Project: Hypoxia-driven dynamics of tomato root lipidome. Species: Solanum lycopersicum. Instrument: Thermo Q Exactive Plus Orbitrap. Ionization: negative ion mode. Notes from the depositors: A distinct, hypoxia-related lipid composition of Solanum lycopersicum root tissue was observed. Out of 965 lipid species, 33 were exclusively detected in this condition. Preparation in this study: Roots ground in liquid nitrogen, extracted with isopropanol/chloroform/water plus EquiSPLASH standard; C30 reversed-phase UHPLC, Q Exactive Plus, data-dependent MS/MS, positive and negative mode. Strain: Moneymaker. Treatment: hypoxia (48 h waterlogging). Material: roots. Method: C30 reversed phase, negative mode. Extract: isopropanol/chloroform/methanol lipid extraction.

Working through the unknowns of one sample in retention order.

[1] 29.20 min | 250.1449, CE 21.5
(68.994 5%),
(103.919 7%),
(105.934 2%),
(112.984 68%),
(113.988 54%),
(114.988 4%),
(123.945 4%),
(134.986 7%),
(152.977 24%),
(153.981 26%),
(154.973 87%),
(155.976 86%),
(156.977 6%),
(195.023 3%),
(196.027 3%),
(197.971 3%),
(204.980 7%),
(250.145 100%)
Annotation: Reads as inorganic or metal-containing ion. The spectrum may be mixed.

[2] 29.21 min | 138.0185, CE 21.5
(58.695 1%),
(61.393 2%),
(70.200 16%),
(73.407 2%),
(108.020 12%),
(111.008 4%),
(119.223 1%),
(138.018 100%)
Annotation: Reads as inorganic or metal-containing ion. A better scan would help confirm this.

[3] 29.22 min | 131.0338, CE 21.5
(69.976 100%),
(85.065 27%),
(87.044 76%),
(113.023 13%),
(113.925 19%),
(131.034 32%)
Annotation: Mass differences fit H2O to 113.023, CO2 to 87.044. No formula scored well. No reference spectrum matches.

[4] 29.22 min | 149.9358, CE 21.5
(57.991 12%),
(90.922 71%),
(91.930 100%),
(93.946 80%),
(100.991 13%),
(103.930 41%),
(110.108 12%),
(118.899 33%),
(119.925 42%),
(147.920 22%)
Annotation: Reads as inorganic or metal-containing ion.

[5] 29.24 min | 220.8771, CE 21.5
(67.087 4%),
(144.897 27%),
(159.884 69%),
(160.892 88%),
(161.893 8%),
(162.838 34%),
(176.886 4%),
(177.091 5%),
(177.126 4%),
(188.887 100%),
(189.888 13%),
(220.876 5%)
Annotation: Reads as inorganic or metal-containing ion.

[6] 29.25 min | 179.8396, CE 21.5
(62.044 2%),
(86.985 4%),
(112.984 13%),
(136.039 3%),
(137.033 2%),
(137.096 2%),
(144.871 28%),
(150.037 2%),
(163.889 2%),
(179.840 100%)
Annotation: Reads as inorganic or metal-containing ion.

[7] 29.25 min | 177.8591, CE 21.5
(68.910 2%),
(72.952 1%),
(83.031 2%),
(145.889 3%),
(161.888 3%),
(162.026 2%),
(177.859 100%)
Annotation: Reads as inorganic or metal-containing ion.

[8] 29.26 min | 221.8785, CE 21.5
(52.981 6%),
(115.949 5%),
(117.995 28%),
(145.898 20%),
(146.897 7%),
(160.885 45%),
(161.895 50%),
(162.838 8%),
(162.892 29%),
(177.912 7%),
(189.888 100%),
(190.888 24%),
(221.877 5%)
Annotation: Reads as inorganic or metal-containing ion.

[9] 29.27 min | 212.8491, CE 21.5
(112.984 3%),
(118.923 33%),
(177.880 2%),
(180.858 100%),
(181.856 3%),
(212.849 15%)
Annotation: Reads as inorganic or metal-containing ion. The spectrum may be mixed.

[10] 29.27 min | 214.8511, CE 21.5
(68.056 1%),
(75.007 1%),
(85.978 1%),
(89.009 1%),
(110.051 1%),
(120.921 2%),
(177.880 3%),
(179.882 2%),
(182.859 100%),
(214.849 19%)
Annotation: Reads as inorganic or metal-containing ion. A better scan would help confirm this. The spectrum may be mixed.

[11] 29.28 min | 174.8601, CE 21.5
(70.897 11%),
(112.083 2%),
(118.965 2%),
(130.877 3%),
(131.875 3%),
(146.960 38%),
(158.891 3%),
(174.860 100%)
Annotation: Reads as inorganic or metal-containing ion. The spectrum may be mixed.

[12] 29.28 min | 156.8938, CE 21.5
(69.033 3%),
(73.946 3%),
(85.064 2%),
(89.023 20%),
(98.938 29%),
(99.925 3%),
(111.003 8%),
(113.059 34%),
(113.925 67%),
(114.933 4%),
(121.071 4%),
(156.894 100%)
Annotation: Reads as inorganic or metal-containing ion. The spectrum may be mixed.

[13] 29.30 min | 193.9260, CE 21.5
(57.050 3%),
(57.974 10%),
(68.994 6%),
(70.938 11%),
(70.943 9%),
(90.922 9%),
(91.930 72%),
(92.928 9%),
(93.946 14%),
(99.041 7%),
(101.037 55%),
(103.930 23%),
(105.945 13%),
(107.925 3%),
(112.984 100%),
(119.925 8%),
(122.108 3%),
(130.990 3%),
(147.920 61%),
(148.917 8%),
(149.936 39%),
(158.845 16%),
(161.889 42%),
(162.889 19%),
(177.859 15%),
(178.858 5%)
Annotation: Reads as inorganic or metal-containing ion. The spectrum may be mixed.

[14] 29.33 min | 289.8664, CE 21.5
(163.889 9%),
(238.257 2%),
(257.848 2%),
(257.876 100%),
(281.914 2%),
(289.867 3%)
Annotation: Reads as inorganic or metal-containing ion. A better scan would help confirm this.

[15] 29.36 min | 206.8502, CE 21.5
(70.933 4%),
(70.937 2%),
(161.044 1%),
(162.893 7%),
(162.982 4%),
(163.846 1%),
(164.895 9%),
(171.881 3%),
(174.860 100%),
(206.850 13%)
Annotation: Reads as inorganic or metal-containing ion. The spectrum may be mixed.

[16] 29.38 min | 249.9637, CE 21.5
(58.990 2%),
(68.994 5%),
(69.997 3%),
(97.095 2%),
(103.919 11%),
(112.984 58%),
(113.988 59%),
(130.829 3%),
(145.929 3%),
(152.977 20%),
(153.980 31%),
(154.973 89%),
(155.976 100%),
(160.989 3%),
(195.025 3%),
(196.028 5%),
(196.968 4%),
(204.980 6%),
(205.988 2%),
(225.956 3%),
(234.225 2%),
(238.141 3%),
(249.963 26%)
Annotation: Reads as inorganic or metal-containing ion.
